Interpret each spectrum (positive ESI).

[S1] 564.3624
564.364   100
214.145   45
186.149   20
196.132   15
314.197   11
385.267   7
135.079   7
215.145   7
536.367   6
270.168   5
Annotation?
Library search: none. Formula: undetermined. Mass differences fit CO to 536.367. Observed at 354 s.

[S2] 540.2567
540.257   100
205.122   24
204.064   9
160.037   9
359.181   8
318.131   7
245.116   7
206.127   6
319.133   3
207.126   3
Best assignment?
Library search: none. Ranked ion formulas (unconfirmed): C28H39NNaO8+ 0.12. Observed at 376 s.

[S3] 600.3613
600.361   100 C31H51N3NaO7+ (precursor)
415.219   35 C21H32N2NaO5+
373.208   15 C19H30N2NaO4+
416.222   12
301.152   10 C15H22N2NaO3+
210.147   8
487.276   7 C25H40N2NaO6+
374.208   5 C20H28N3O4+
302.151   4
431.211   4
Best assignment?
Tentative composition C31H51N3NaO7+. This ion alone may not settle the call. (p = 0.87). Observed at 381 s.

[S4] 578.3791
578.380   100 C31H52N3O7+ (precursor)
228.159   37 C12H22NO3+
328.212   19 C17H30NO5+
210.147   18 C12H20NO2+
200.163   15 C11H22NO2+
229.159   9 C16H21O+
399.283   8 C21H39N2O5+
284.183   5 C10H26N3O6+
560.365   5 C31H50N3O6+
286.220   5
What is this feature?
Tentative composition C31H52N3O7+. (p = 0.88). Observed at 382 s.

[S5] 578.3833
578.382   100 C31H52N3O7+ (precursor)
228.160   64 C12H22NO3+
200.165   45 C11H22NO2+
210.149   19 C12H20NO2+
328.212   15 C17H30NO5+
399.284   9 C21H39N2O5+
229.163   9
182.154   5 C11H20NO+
201.168   5
135.081   5 C9H11O+
Which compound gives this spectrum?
Tentative composition C31H52N3O7+. (p = 0.88). Observed at 391 s.

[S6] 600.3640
600.363   100 C31H51N3NaO7+ (precursor)
415.221   30
373.210   14
301.152   11
487.277   8
416.223   6
488.282   3
374.212   3
391.222   2
210.148   2 C12H20NO2+
What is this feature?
Tentative composition C31H51N3NaO7+. This ion alone may not settle the call. (p = 0.87). Observed at 391 s.

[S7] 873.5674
196.133   100 C11H18NO2+
873.565   20 C46H77N6O10+ (precursor)
197.136   10
600.365   9 C33H50N3O7+
368.262   9
567.378   6
209.122   5
450.310   5
678.440   5
What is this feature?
Tentative composition C46H77N6O10+. (p = 0.60). Observed at 397 s.

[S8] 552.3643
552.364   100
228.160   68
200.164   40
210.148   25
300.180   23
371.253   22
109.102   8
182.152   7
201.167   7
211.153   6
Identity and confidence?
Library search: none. Formula: undetermined. Small ions: 109.102 C8H13+. Observed at 400 s.

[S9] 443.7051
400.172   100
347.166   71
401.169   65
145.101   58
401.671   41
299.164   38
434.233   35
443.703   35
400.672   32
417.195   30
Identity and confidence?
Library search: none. Formula: undetermined. Small ions: 145.101 C11H13+. Observed at 403 s.

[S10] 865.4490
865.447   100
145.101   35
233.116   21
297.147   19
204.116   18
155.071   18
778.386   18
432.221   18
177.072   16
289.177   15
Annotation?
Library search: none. Formula: undetermined. Small ions: 155.071 C8H11O3+, 145.101 C11H13+. Observed at 404 s.

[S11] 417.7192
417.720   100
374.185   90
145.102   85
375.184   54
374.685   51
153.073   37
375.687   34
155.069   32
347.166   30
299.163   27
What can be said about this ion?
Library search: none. Formula: undetermined. Small ions: 145.102 C11H13+. Observed at 405 s.

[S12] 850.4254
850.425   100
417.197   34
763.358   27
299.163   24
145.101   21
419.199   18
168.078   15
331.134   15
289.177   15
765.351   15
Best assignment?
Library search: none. Formula: undetermined. Small ions: 145.101 C11H13+. Observed at 408 s.

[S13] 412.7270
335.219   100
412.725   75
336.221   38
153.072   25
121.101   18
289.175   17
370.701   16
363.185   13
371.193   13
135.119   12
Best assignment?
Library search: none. Formula: undetermined. Small ions: 121.101 C9H13+. Observed at 418 s.

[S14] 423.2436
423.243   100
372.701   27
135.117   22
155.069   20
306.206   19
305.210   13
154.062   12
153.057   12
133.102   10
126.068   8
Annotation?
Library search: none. Formula: undetermined. Small ions: 135.117 C10H15+. Observed at 427 s.

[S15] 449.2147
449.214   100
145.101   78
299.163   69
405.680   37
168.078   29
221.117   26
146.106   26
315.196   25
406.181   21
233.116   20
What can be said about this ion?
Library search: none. Formula: undetermined. Small ions: 145.101 C11H13+. Observed at 429 s.

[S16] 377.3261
195.123   100 C8H19O5+
133.085   27
177.113   13
196.125   11
151.095   6
197.143   5
335.217   4
What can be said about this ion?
[M+H]+ of C21H44O5; a weak lead is 2-[2-[2-(2-tridecoxyethoxy)ethoxy]ethoxy]ethanol, CCCCCCCCCCCCCOCCOCCOCCOCCO or something close to it. (p = 0.57). Observed at 430 s.
Ranked candidates for C21H44O5 [M+H]+: 2-[2-[2-(2-tridecoxyethoxy)ethoxy]ethoxy]ethanol, CCCCCCCCCCCCCOCCOCCOCCOCCO: 0.57; none of these: 0.43

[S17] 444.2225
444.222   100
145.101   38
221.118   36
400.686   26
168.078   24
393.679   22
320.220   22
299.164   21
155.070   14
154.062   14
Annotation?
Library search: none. Formula: undetermined. Small ions: 145.101 C11H13+. Observed at 438 s.

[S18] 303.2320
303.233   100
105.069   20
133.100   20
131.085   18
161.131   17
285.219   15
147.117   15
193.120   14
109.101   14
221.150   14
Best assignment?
The ion is C20H31O2+. Observed at 442 s.

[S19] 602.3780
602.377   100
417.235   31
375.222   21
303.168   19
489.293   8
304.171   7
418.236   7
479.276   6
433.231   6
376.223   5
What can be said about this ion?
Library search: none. Ranked ion formulas (unconfirmed): C29H58NNaO8P+ 0.16. Observed at 446 s.

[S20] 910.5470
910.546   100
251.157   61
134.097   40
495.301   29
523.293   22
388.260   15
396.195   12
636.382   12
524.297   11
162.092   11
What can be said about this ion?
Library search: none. Formula: undetermined. Small ions: 134.097 C9H12N+. Observed at 460 s.

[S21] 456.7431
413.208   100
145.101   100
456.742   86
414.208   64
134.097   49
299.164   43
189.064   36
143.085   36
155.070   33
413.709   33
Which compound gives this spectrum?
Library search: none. Formula: undetermined. Small ions: 145.101 C11H13+, 143.085 C11H11+, 134.097 C9H12N+. Observed at 469 s.

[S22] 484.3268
242.103   100 C11H16NO5+
146.082   31 C6H12NO3+
197.226   14 C14H29+
243.106   13
256.119   13 C12H18NO5+
128.070   12 C6H10NO2+
225.220   10 C15H29O+
115.039   8 C5H7O3+
152.071   5 C8H10NO2+
110.060   4 C6H8NO+
Best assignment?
Tentative composition C26H46NO7+. (p = 0.65). Observed at 482 s.

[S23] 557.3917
557.389   100 C31H54N2NaO5+ (precursor)
525.368   15 C30H50N2NaO4+
254.099   14 C10H17NNaO5+
495.356   12
172.095   10 C6H15NNaO3+
526.369   8
496.345   8
528.384   7
220.095   7 C10H15NNaO3+
496.377   5 C30H51NNaO3+
Best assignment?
Ion C31H54N2NaO5+, likely [M+Na]+ of C31H54N2O5; structure open. A better scan would help confirm this. (p = 0.92). Observed at 484 s.
Ranked candidates for C31H54N2O5 [M+Na]+: CCCCCCCCCC(C)=CC(CC=CCCC(=O)N(C)C(COC)C(=O)N1CCCC1C(C)=O)OC: 0.30; none of these: 0.70

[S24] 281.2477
245.226   100 C18H29+
263.237   65 C18H31O+
119.086   41 C9H11+
161.133   32
147.119   26
95.085   24 C7H11+
221.226   24 C16H29+
175.148   23
246.230   23
133.102   23 C10H13+
Best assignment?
Ion C18H33O2+, likely [M+H]+ of C18H32O2; structure open. Class: Fatty Acyls. (p = 0.80). Observed at 486 s.

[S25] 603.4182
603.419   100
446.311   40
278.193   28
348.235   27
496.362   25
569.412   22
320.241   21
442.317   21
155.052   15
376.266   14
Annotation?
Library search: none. Formula: undetermined. Observed at 517 s.

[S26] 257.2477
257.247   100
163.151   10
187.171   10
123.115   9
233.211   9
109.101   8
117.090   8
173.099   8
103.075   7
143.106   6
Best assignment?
The ion is C16H33O2+. A better scan would help confirm this. Observed at 518 s.

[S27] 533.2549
533.254   100 C33H33N4O3+ (precursor)
515.243   39 C33H31N4O2+
516.247   21
500.220   12 C32H28N4O2+•
486.201   7
506.262   5
517.253   5
487.249   5 C32H31N4O+
485.193   4
501.225   4
What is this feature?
Tentative composition C33H33N4O3+. (p = 0.60). Observed at 521 s.

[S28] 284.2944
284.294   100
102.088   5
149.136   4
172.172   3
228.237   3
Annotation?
The ion is C18H38NO+. Observed at 535 s.

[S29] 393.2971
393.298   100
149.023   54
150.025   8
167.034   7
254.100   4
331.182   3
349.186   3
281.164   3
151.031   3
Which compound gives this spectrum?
The ion is C22H42NaO4+. This ion alone may not settle the call. Observed at 596 s.

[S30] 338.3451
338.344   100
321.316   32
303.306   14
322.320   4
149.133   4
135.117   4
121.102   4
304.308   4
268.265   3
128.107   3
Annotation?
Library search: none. Formula: undetermined. Small ions: 135.117 C10H15+, 121.102 C9H13+. Observed at 603 s.

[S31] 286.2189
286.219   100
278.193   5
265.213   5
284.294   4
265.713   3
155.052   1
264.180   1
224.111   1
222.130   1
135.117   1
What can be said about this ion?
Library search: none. Formula: undetermined. Observed at 610 s.

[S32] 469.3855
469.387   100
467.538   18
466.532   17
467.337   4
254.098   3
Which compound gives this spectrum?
The ion is C26H54NaO5+. This ion alone may not settle the call. Observed at 617 s.

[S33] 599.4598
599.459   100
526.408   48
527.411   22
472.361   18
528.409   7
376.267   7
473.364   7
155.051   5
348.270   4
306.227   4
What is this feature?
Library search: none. Formula: undetermined. Observed at 658 s.

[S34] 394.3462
394.348   100 C28H44N+ (precursor)
134.096   16 C9H12N+
251.169   5
323.262   4 C23H33N+•
172.097   3
Identity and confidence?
[M+H]+ of C28H43N; a weak lead is DODPA, CC(C)(C)CC(C)(C)c1ccc(Nc2ccc(C(C)(C)CC(C)(C)C)cc2)cc1 or something close to it. (p = 0.53). Observed at 659 s.
Ranked candidates for C28H43N [M+H]+: DODPA, CC(C)(C)CC(C)(C)c1ccc(Nc2ccc(C(C)(C)CC(C)(C)C)cc2)cc1: 0.43; none of these: 0.57

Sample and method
Source: Cyanobacteria
MS platform: maXis
Dataset: Cyanobacteria Plate 32 33 34
